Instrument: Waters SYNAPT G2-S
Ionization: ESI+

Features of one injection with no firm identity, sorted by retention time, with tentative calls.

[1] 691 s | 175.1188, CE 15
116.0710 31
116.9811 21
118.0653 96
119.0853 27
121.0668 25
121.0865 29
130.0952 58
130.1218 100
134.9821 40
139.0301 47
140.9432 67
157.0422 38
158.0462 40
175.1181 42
Tentatively Arginine, NC(N)=NCCCC(N)C(=O)O or a related isomer (C6H14N4O2, [M+H]+). Much of the strong signal is not assigned to this ion.

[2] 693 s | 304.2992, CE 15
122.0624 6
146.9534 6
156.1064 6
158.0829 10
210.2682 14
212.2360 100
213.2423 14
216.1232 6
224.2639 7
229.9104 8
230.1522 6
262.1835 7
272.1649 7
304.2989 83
Ion formula probably C21H38N+.

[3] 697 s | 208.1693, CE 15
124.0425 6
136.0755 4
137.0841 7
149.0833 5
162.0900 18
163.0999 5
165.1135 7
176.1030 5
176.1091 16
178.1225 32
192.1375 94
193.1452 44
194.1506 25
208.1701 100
Ion formula probably C13H22NO+.
Peak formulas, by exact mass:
m/z 136.0755 C8H10NO+ loss of C5H12
m/z 178.1225 C11H16NO+ loss of C2H6
m/z 192.1375 C12H18NO+ loss of CH4
m/z 193.1452 C12H19NO+•
m/z 208.1701 C13H22NO+ precursor
Ranked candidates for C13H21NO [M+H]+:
CC(C)(C)c1ccc(O)c(C(C)(C)C)n1 (in silico), p=13%
none of these, p=87%

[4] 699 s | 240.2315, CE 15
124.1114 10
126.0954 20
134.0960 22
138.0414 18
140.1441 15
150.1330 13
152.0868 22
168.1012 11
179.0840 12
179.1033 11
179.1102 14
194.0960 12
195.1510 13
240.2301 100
Fragments with one fitting formula: 140.1441 C9H18N+.

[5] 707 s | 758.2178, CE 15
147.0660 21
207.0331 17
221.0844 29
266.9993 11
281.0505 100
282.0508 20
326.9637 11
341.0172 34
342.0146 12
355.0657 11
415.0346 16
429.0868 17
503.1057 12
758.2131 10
Reads as siloxane background ion.

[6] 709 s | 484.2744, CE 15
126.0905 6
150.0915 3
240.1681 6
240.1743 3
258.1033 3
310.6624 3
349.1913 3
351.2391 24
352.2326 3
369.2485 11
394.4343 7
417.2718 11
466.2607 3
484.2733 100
Losses from the precursor: C5H8O4 to 352.2326.

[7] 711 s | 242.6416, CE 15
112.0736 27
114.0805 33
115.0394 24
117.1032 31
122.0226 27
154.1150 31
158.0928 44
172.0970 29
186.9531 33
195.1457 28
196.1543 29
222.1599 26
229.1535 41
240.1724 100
No annotation.

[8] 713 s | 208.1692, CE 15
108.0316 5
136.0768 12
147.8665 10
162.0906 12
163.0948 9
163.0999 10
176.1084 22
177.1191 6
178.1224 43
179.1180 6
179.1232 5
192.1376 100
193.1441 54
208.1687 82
Ion formula probably C13H22NO+. A better scan would help confirm this.
Peak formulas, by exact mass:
m/z 136.0768 C8H10NO+ loss of C5H12
m/z 178.1224 C11H16NO+ loss of C2H6
m/z 192.1376 C12H18NO+ loss of CH4
m/z 208.1687 C13H22NO+ precursor
